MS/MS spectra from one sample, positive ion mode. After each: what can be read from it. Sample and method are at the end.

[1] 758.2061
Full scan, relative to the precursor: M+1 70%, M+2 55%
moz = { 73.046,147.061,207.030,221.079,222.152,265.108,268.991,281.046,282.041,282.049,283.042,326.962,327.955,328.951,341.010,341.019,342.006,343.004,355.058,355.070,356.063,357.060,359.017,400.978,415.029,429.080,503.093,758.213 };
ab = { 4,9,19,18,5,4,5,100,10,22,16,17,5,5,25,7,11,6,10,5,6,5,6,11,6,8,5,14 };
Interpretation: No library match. Candidate ion formulas, none certain: C39H36NO15+ (93% of fragment height). RT 540 s. Energy setting: 15.

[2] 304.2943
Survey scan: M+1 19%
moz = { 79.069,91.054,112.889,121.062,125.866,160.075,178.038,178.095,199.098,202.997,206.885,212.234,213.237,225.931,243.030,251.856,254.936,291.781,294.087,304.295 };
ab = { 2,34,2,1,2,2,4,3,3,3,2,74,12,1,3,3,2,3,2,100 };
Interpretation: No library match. Candidate ion formulas, none certain: C16H38N3O2+ (40% of fragment height). RT 544 s. Energy setting: 15.

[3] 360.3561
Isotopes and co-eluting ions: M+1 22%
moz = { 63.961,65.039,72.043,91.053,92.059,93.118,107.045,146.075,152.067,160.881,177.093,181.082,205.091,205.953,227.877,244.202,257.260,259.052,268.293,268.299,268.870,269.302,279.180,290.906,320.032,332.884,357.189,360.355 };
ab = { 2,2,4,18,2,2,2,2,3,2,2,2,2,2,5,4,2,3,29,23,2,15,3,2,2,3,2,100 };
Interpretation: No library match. Formula: undetermined. RT 549 s. Energy setting: 15.

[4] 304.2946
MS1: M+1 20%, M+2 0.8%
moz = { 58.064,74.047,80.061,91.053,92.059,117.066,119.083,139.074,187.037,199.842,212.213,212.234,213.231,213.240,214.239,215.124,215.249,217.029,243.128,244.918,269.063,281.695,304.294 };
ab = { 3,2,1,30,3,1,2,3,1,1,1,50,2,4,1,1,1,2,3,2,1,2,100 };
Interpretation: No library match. Candidate ion formulas, none certain: C16H38N3O2+ (70% of fragment height). RT 555 s. Energy setting: 15.

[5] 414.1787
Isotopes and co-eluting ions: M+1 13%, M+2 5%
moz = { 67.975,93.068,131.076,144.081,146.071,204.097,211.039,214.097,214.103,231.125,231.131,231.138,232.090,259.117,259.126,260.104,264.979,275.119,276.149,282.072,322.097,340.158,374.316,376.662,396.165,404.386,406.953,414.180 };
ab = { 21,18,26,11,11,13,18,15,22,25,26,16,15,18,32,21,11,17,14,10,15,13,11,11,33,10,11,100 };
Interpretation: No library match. Formula: undetermined. Precursor loses H2O to 396.165. RT 561 s. Energy setting: 15.

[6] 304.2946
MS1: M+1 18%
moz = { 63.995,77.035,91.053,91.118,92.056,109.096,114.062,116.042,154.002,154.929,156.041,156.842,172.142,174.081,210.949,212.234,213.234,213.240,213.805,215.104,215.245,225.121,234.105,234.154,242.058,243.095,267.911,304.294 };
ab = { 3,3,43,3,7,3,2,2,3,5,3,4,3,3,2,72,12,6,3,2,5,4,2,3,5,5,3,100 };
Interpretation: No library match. Candidate ion formulas, none certain: C16H38N3O2+ (45% of fragment height). RT 565 s. Energy setting: 15.

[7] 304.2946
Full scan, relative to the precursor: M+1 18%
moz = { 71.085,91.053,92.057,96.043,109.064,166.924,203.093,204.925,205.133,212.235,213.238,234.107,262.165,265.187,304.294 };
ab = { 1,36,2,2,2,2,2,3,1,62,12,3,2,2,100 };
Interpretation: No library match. Candidate ion formulas, none certain: C16H38N3O2+ (60% of fragment height). RT 565 s. Energy setting: 15.

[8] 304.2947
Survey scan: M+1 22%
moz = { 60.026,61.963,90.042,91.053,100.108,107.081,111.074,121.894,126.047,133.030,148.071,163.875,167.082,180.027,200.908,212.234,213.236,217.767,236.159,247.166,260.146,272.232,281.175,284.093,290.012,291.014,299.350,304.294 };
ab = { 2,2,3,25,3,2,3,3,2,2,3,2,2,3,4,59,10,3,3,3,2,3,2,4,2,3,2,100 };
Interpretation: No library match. Candidate ion formulas, none certain: C16H38N3O2+ (39% of fragment height). RT 575 s. Energy setting: 15.

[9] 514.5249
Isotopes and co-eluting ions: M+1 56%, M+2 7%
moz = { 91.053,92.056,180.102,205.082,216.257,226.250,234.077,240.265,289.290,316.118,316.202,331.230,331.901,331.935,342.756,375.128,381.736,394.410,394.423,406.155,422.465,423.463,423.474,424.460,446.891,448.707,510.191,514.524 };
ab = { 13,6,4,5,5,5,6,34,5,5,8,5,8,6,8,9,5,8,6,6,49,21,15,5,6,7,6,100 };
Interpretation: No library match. Formula: undetermined. Precursor loses C3H9NO2 to 423.463. RT 579 s. Energy setting: 15.

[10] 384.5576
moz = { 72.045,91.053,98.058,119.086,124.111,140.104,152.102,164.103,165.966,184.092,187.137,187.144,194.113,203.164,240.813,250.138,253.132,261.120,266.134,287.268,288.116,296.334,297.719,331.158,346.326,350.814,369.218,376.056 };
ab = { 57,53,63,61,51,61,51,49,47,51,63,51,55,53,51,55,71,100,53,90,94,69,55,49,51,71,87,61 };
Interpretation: Reads as multiply charged ion. This ion alone may not settle the call. RT 583 s. Energy setting: 15.

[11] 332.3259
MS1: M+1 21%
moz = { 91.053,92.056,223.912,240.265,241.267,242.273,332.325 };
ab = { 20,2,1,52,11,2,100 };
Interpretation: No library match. Candidate ion formulas, none certain: C18H42N3O2+ (71% of fragment height). RT 584 s. Energy setting: 15.

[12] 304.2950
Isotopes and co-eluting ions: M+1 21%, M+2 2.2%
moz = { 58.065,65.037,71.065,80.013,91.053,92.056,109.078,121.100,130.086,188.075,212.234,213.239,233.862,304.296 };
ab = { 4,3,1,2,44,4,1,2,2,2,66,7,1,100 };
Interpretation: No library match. Candidate ion formulas, none certain: C16H38N3O2+ (62% of fragment height). RT 585 s. Energy setting: 15.

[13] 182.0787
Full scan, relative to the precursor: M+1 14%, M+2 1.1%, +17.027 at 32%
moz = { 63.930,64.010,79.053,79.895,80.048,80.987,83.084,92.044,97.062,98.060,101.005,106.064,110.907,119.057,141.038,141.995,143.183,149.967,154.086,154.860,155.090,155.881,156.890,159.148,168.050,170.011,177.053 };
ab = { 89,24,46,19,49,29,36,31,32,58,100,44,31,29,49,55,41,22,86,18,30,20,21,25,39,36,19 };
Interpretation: Best ion formula, uncertain: C9H12NO3+. A better scan would help confirm this. Some main peaks are unassigned, so the spectrum may be mixed. RT 593 s. Energy setting: 15.

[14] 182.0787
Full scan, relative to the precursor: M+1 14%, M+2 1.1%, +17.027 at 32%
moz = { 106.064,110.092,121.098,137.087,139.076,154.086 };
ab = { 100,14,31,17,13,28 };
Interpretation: Best ion formula, uncertain: C9H12NO3+. A better scan would help confirm this. RT 593 s. Energy setting: 15.
Possible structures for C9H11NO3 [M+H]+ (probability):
  13% Styramate, NC(=O)OCC(O)c1ccccc1
  87% none of these
Peak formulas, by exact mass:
  106.064 = C7H8N+ loss of C2H4O3
  139.076 = C8H11O2+ loss of HNCO
  154.086 = C8H12NO2+ loss of CO

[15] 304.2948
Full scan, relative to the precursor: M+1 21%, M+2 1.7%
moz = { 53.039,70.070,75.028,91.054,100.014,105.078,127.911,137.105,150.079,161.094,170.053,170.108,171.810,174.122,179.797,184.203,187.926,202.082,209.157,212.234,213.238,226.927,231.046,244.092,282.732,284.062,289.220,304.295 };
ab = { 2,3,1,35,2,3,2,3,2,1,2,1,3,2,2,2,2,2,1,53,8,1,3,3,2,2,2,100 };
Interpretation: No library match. Candidate ion formulas, none certain: C16H38N3O2+ (53% of fragment height). RT 595 s. Energy setting: 15.

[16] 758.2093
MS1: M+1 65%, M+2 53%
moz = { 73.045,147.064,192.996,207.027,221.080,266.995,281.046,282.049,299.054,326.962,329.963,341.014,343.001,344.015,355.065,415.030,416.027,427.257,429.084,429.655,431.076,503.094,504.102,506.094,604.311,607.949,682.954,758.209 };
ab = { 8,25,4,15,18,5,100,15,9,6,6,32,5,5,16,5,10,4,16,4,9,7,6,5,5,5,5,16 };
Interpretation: Reads as siloxane background ion. A better scan would help confirm this. RT 596 s. Energy setting: 15.

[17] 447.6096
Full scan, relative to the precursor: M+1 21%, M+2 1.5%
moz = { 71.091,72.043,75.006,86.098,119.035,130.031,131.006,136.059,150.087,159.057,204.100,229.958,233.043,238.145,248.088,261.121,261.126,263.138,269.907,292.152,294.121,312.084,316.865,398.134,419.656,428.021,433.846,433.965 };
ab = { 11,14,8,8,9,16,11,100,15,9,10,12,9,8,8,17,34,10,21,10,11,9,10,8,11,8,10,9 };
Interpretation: Reads as multiply charged ion. This ion alone may not settle the call. RT 599 s. Energy setting: 15.

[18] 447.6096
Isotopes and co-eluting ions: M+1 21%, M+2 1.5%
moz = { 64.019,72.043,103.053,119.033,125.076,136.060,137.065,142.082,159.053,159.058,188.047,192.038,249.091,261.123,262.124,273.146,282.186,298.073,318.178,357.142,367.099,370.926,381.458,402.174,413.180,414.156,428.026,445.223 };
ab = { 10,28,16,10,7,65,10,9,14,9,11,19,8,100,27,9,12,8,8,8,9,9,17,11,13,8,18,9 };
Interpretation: Reads as multiply charged ion. This ion alone may not settle the call. RT 599 s. Energy setting: 15.

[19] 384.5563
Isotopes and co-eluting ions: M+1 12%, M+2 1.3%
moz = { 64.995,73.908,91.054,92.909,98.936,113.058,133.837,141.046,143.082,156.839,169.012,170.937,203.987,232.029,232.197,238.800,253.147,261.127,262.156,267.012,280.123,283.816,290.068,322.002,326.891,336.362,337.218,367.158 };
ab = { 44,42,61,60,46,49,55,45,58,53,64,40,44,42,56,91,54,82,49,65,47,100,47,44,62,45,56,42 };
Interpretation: Reads as multiply charged ion. This ion alone may not settle the call. RT 599 s. Energy setting: 15.

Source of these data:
Acquired on: Waters SYNAPT G2-S
